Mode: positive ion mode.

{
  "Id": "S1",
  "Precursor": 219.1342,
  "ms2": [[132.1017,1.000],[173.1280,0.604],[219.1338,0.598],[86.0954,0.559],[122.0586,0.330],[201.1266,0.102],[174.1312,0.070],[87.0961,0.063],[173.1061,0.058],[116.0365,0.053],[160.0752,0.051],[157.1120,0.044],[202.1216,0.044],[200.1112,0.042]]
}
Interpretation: Tentatively Serylleucine, CC(C)CC(NC(=O)C(N)CO)C(=O)O or a related isomer (C9H18N2O4, [M+H]+). Class: Carboxylic acids and derivatives. A better scan would help confirm this. Observed at 0.5 min.
Peaks:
219.1338 = C9H19N2O4+ precursor
173.1280 = C8H17N2O2+ loss of CH2O2
132.1017 = C6H14NO2+ loss of C3H5NO2
86.0954 = C5H12N+
Chance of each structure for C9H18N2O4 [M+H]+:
Serylleucine, CC(C)CC(NC(=O)C(N)CO)C(=O)O: 0.33
CC(C)CC(NC(=O)C(O)CN)C(=O)O: 0.06
not listed: 0.61

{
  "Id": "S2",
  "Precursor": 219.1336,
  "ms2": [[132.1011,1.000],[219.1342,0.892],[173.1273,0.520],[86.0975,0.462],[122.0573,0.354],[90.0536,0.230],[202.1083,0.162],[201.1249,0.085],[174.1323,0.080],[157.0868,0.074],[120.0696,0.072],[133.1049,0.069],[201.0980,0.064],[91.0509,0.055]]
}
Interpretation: Tentatively Serylleucine, CC(C)CC(NC(=O)C(N)CO)C(=O)O or a related isomer (C9H18N2O4, [M+H]+). Class: Carboxylic acids and derivatives. Observed at 0.6 min.
Peaks:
219.1342 = C9H19N2O4+ precursor
173.1273 = C8H17N2O2+ loss of CH2O2
132.1011 = C6H14NO2+ loss of C3H5NO2
91.0509 = C2H7N2O2+
Chance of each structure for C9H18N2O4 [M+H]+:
Serylleucine, CC(C)CC(NC(=O)C(N)CO)C(=O)O: 0.37
CC(C)CC(NC(=O)C(O)CN)C(=O)O: 0.07
not listed: 0.56

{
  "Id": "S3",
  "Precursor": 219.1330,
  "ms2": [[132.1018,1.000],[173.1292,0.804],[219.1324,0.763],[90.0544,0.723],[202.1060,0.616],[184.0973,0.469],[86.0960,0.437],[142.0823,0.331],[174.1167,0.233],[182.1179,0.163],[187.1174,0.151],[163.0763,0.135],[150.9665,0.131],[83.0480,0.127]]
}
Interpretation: Ion C9H19N2O4+, likely [M+H]+ of C9H18N2O4; structure open. Class: Carboxylic acids and derivatives. Observed at 0.6 min.
Peaks:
219.1324 = C9H19N2O4+ precursor
202.1060 = C9H16NO4+ loss of NH3
184.0973 = C9H14NO3+ loss of H2O + NH3
132.1018 = C6H14NO2+ loss of C3H5NO2
90.0544 = C3H8NO2+
86.0960 = C5H12N+
83.0480 = C5H7O+
Chance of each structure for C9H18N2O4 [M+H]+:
Serylleucine, CC(C)CC(NC(=O)C(N)CO)C(=O)O: 0.10
Ser-Ile, CCC(C)C(NC(=O)C(N)CO)C(=O)O: 0.04
not listed: 0.86

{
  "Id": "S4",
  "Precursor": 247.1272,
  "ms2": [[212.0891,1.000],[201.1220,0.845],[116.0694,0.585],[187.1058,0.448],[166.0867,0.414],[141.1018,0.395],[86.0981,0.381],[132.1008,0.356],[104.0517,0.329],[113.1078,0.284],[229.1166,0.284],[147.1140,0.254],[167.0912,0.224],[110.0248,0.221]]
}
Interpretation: Neutral losses: H2O to 229.1166, H2O + NH3 to 212.0891, CH2O2 to 201.1220, C2H4O2 to 187.1058. Low-mass fragments fit 116.0694 C5H10NO2+. No formula scored well. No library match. Observed at 0.6 min.

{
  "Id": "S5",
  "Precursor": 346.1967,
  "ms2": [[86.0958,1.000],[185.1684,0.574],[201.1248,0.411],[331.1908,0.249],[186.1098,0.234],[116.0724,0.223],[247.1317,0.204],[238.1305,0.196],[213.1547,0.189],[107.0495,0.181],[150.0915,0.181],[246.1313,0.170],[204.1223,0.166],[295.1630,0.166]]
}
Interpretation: Best ion formula, uncertain: C15H28N3O6+. Observed at 0.6 min.

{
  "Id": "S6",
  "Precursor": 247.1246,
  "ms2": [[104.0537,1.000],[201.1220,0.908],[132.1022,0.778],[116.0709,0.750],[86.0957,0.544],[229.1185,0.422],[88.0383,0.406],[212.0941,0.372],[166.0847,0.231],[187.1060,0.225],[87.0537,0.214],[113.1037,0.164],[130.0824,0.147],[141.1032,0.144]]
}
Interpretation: Low-mass fragments fit 86.0957 C5H12N+. Commonly read as 86.0957 (leucine or isoleucine immonium), though other structures fit. No formula scored well. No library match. Observed at 0.6 min.

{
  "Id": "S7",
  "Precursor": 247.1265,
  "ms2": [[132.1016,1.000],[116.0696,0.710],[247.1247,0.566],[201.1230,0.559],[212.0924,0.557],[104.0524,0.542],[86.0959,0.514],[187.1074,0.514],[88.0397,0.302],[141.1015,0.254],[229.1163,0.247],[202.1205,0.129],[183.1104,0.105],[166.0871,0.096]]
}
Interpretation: Neutral losses: H2O to 229.1163, CH2O2 + H2O to 183.1104. Low-mass fragments fit 132.1016 C6H14NO2+, 116.0696 C5H10NO2+, 86.0959 C5H12N+. Commonly read as 86.0959 (leucine or isoleucine immonium), though other structures fit. No formula scored well. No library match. Observed at 0.6 min.

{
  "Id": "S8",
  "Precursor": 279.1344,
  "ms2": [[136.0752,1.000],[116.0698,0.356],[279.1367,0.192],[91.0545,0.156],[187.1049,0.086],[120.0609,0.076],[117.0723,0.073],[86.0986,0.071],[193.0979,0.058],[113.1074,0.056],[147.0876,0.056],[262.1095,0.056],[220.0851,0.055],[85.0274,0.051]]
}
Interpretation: [M+H]+ of C14H18N2O4; probably tyrosyl-proline, NC(Cc1ccc(O)cc1)C(=O)N1CCCC1C(=O)O or a near isomer. Class: Carboxylic acids and derivatives. Observed at 0.7 min.
Peaks:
136.0752 = C8H10NO+
116.0698 = C5H10NO2+
113.1074 = C6H13N2+
91.0545 = C7H7+
85.0274 = C4H5O2+
Chance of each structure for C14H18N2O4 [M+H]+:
tyrosyl-proline, NC(Cc1ccc(O)cc1)C(=O)N1CCCC1C(=O)O: 0.21
not listed: 0.79

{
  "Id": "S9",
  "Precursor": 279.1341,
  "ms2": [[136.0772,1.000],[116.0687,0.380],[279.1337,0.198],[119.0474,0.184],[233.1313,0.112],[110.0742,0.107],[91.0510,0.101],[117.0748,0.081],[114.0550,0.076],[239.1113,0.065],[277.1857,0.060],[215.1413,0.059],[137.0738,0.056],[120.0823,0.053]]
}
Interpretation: Composition C14H19N2O4+; not identified further. Some main peaks are unassigned, so the spectrum may be mixed. Observed at 0.7 min.

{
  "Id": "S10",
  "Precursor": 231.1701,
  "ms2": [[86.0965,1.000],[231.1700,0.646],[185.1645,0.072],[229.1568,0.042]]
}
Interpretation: [M+H]+ of C11H22N2O3; probably ValylIsoleucine, CCC(C)C(NC(=O)C(N)C(C)C)C(=O)O or a near isomer. Class: Carboxylic acids and derivatives. A better scan would help confirm this. Observed at 0.7 min.
Peaks:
231.1700 = C11H23N2O3+ precursor
185.1645 = C10H21N2O+ loss of CH2O2
86.0965 = C5H12N+

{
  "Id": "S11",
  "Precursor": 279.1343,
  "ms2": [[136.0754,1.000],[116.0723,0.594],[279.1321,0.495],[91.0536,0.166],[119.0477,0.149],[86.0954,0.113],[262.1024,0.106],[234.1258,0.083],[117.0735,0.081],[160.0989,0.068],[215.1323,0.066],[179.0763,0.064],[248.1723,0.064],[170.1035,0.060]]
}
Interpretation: [M+H]+ of C14H18N2O4; probably tyrosyl-proline, NC(Cc1ccc(O)cc1)C(=O)N1CCCC1C(=O)O or a near isomer. Class: Carboxylic acids and derivatives. Observed at 0.7 min.
Peaks:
279.1321 = C14H19N2O4+ precursor
136.0754 = C8H10NO+
91.0536 = C7H7+
86.0954 = C5H12N+
Chance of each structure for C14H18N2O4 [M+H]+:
tyrosyl-proline, NC(Cc1ccc(O)cc1)C(=O)N1CCCC1C(=O)O: 0.47
not listed: 0.53

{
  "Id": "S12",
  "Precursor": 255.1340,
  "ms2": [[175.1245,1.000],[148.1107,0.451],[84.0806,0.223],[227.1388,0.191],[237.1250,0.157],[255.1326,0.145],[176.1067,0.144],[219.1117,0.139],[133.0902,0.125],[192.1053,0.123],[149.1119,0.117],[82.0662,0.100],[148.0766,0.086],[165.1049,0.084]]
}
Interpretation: Composition C12H19N2O4+; not identified further. Observed at 0.7 min.

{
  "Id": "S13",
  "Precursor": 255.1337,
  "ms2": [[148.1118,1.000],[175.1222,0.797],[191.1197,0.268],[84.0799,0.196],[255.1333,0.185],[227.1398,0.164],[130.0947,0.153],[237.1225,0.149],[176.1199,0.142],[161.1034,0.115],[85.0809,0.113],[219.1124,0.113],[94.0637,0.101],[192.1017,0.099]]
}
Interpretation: Tentatively pyrraline, NC(CCCCn1c(C=O)ccc1CO)C(=O)O or a related isomer (C12H18N2O4, [M+H]+). Class: Carboxylic acids and derivatives. Observed at 0.7 min.
Peaks:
255.1333 = C12H19N2O4+ precursor
237.1225 = C12H17N2O3+ loss of H2O
219.1124 = C12H15N2O2+ loss of 2 H2O
192.1017 = C11H14NO2+ loss of CH5NO2
175.1222 = C11H15N2+ loss of CH4O4
148.1118 = C10H14N+
84.0799 = C5H10N+
Chance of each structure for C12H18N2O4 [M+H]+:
pyrraline, NC(CCCCn1c(C=O)ccc1CO)C(=O)O: 0.47
not listed: 0.53

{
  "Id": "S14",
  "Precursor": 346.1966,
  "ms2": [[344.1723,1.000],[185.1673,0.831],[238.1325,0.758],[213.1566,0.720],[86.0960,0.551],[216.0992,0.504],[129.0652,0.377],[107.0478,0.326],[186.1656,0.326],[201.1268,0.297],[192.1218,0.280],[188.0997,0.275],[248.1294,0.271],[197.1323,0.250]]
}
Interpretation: Composition C15H28N3O6+; not identified further. A better scan would help confirm this. Observed at 0.7 min.

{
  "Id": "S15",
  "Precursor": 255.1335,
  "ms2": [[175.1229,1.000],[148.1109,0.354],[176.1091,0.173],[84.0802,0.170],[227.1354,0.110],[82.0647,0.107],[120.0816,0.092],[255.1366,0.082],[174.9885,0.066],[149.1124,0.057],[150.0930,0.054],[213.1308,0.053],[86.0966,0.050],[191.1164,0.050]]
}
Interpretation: [M+H]+ of C12H18N2O4; best candidate, uncertain: pyrraline, NC(CCCCn1c(C=O)ccc1CO)C(=O)O. Class: Carboxylic acids and derivatives. Observed at 0.7 min.
Peaks:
191.1164 = C11H15N2O+ loss of CH2O2 + H2O
175.1229 = C11H15N2+ loss of CH4O4
148.1109 = C10H14N+
86.0966 = C5H12N+
84.0802 = C5H10N+
82.0647 = C5H8N+
Chance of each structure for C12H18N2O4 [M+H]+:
pyrraline, NC(CCCCn1c(C=O)ccc1CO)C(=O)O: 0.67
not listed: 0.33

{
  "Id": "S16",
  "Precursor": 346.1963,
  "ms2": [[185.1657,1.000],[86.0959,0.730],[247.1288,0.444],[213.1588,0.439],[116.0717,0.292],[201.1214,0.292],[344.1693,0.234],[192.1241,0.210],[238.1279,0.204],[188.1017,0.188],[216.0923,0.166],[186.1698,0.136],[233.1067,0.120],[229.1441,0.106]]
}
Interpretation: Best ion formula, uncertain: C15H28N3O6+. Observed at 0.7 min.

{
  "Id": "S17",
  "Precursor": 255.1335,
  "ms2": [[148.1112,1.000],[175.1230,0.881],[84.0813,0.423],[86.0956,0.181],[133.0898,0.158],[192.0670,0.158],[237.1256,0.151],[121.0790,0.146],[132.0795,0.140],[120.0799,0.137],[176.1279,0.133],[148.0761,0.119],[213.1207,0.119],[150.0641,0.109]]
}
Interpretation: Best ion formula, uncertain: C12H19N2O4+. Observed at 0.8 min.
Peaks:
175.1230 = C11H15N2+ loss of CH4O4
148.1112 = C10H14N+
148.0761 = C9H10NO+
132.0795 = C9H10N+
120.0799 = C8H10N+
86.0956 = C5H12N+
84.0813 = C5H10N+
Chance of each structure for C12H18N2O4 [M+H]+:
pyrraline, NC(CCCCn1c(C=O)ccc1CO)C(=O)O: 0.46
not listed: 0.54

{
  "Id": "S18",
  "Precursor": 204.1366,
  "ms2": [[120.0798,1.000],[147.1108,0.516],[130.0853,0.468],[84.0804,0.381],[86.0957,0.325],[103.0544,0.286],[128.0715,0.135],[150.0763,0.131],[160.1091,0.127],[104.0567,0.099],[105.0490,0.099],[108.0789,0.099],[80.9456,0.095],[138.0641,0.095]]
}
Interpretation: Low-mass fragments fit 120.0798 C8H10N+, 103.0544 C8H7+, 86.0957 C5H12N+, 84.0804 C5H10N+. Commonly read as 120.0798 (phenylalanine immonium), 86.0957 (leucine or isoleucine immonium), 84.0804 (lysine or pipecolate immonium), though other structures fit. No formula scored well. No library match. Observed at 0.8 min.

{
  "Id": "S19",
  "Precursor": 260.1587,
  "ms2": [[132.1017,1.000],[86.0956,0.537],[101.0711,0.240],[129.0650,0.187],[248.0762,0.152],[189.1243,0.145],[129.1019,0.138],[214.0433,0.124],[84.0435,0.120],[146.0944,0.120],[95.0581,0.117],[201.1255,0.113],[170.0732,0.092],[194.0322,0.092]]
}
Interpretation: Ion C11H22N3O4+, likely [M+H]+ of C11H21N3O4; structure open. A better scan would help confirm this. Observed at 0.8 min.
Peaks:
132.1017 = C6H14NO2+
129.1019 = C6H13N2O+
129.0650 = C5H9N2O2+
101.0711 = C4H9N2O+
86.0956 = C5H12N+
84.0435 = C4H6NO+

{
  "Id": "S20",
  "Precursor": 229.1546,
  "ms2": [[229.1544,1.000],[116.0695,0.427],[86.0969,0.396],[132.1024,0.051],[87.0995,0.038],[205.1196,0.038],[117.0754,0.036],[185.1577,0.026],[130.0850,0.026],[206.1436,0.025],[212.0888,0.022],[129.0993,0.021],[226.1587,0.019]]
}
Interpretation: Ion C11H21N2O3+, likely [M+H]+ of C11H20N2O3; structure open. Class: Carboxylic acids and derivatives. A better scan would help confirm this. Observed at 0.8 min.
Peaks:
229.1544 = C11H21N2O3+ precursor
132.1024 = C6H14NO2+ loss of C5H7NO
130.0850 = C6H12NO2+ loss of C5H9NO
116.0695 = C5H10NO2+
86.0969 = C5H12N+
Chance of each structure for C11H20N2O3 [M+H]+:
Leucylproline, CC(C)CC(N)C(=O)N1CCCC1C(=O)O: 0.07
H-Ile-Pro-OH, CCC(C)C(N)C(=O)N1CCCC1C(=O)O: 0.04
not listed: 0.89

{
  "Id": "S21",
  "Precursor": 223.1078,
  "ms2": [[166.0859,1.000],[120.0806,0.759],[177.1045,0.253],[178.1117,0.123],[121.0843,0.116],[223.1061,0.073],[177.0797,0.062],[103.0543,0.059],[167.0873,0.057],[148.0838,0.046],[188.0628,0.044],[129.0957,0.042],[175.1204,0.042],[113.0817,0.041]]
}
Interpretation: Tentatively Glycyl-phenylalanine, NCC(=O)NC(Cc1ccccc1)C(=O)O or a related isomer (C11H14N2O3, [M+H]+). Class: Carboxylic acids and derivatives. A better scan would help confirm this. Observed at 0.8 min.
Peaks:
223.1061 = C11H15N2O3+ precursor
166.0859 = C9H12NO2+ loss of C2H3NO
120.0806 = C8H10N+
103.0543 = C8H7+
Chance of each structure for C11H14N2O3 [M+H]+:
Glycyl-phenylalanine, NCC(=O)NC(Cc1ccccc1)C(=O)O: 0.54
not listed: 0.46

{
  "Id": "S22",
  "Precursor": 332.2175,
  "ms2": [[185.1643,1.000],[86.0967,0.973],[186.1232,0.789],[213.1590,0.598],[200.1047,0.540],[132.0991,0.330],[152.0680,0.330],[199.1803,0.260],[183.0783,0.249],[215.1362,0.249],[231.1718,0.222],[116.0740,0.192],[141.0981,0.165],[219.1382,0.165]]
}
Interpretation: Best ion formula, uncertain: C15H30N3O5+. Observed at 0.8 min.
Peaks:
231.1718 = C14H21N3+•
219.1382 = C14H19O2+
213.1590 = C11H21N2O2+
199.1803 = C11H23N2O+
186.1232 = C8H16N3O2+
185.1643 = C10H21N2O+
86.0967 = C5H12N+
Chance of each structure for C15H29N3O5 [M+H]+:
Leu-Val-Thr, CC(C)CC(N)C(=O)NC(C(=O)NC(C(=O)O)C(C)O)C(C)C: 0.05
Leu-Ser-Leu, CC(C)CC(N)C(=O)NC(CO)C(=O)NC(CC(C)C)C(=O)O: 0.05
Ile-Ser-Ile, CCC(C)C(N)C(=O)NC(CO)C(=O)NC(C(=O)O)C(C)CC: 0.04
not listed: 0.86

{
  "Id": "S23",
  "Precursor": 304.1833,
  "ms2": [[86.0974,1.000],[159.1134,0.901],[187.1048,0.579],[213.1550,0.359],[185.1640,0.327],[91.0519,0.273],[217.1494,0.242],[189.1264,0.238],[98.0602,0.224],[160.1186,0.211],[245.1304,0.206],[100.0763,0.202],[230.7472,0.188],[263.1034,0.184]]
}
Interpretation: Low-mass fragments fit 100.0763 C5H10NO+, 98.0602 C5H8NO+. No formula scored well. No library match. Observed at 0.8 min.

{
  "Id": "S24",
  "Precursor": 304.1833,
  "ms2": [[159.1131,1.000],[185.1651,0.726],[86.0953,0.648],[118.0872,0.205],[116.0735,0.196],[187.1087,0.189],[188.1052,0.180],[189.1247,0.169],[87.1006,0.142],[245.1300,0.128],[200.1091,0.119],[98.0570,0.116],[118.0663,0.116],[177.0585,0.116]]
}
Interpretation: Low-mass fragments fit 86.0953 C5H12N+. Commonly read as 86.0953 (leucine or isoleucine immonium), though other structures fit. No formula scored well. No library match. Observed at 0.9 min.

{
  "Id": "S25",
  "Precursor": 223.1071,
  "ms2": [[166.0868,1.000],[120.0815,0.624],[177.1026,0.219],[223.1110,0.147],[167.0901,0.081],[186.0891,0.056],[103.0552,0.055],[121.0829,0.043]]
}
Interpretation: Composition C11H15N2O3+; not identified further. A better scan would help confirm this. Observed at 0.9 min.

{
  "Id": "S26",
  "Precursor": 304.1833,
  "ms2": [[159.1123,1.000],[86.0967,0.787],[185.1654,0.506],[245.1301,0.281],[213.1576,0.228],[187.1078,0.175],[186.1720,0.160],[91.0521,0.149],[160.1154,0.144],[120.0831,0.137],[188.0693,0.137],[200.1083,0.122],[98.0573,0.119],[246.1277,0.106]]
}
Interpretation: Low-mass fragments fit 86.0967 C5H12N+. Commonly read as 86.0967 (leucine or isoleucine immonium), though other structures fit. No formula scored well. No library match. Observed at 0.9 min.

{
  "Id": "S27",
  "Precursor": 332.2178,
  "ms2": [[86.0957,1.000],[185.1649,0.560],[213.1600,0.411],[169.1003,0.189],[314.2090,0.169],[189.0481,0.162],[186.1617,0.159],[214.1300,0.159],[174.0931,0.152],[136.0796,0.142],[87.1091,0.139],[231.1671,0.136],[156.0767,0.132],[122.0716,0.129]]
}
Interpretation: Best ion formula, uncertain: C15H30N3O5+. Observed at 0.9 min.
Peaks:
213.1600 = C11H21N2O2+
185.1649 = C10H21N2O+
169.1003 = C13H13+
156.0767 = C6H10N3O2+
122.0716 = C6H8N3+
86.0957 = C5H12N+
Chance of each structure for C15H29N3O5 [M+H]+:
Marimastat, CNC(=O)C(NC(=O)C(CC(C)C)C(O)C(=O)NO)C(C)(C)C: 0.27
Ile-Ser-Ile, CCC(C)C(N)C(=O)NC(CO)C(=O)NC(C(=O)O)C(C)CC: 0.05
Leu-Val-Thr, CC(C)CC(N)C(=O)NC(C(=O)NC(C(=O)O)C(C)O)C(C)C: 0.05
Val-Leu-Thr, CC(C)CC(NC(=O)C(N)C(C)C)C(=O)NC(C(=O)O)C(C)O: 0.03
not listed: 0.60

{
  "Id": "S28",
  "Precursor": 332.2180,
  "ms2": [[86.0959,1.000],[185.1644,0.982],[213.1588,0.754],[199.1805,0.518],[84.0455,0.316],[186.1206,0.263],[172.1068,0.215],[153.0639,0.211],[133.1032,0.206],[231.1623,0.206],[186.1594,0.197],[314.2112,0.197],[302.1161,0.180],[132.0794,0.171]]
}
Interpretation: Best ion formula, uncertain: C15H30N3O5+. Observed at 0.9 min.
Peaks:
213.1588 = C11H21N2O2+
199.1805 = C11H23N2O+
186.1594 = C9H20N3O+
185.1644 = C10H21N2O+
172.1068 = C7H14N3O2+
132.0794 = C9H10N+
86.0959 = C5H12N+
Chance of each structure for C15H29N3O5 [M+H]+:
Ile-Leu-Ser, CCC(C)C(N)C(=O)NC(CC(C)C)C(=O)NC(CO)C(=O)O: 0.10
Leu-Val-Thr, CC(C)CC(N)C(=O)NC(C(=O)NC(C(=O)O)C(C)O)C(C)C: 0.08
Marimastat, CNC(=O)C(NC(=O)C(CC(C)C)C(O)C(=O)NO)C(C)(C)C: 0.06
Ile-Val-Thr, CCC(C)C(N)C(=O)NC(C(=O)NC(C(=O)O)C(C)O)C(C)C: 0.04
not listed: 0.72

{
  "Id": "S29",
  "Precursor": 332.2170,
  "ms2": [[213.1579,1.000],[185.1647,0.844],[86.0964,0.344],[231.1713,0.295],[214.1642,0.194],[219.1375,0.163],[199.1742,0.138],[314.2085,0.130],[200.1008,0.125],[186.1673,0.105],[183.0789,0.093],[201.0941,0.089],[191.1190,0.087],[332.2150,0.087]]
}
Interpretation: Best ion formula, uncertain: C15H30N3O5+. A better scan would help confirm this. Observed at 0.9 min.

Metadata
Organism or sample type: Homo sapiens
Mass spectrometer: maXis
Extract: methanol-water (1:1)
Method: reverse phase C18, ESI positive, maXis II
Clinical group: liver cirrhosis
Material: feces
Project: twin study
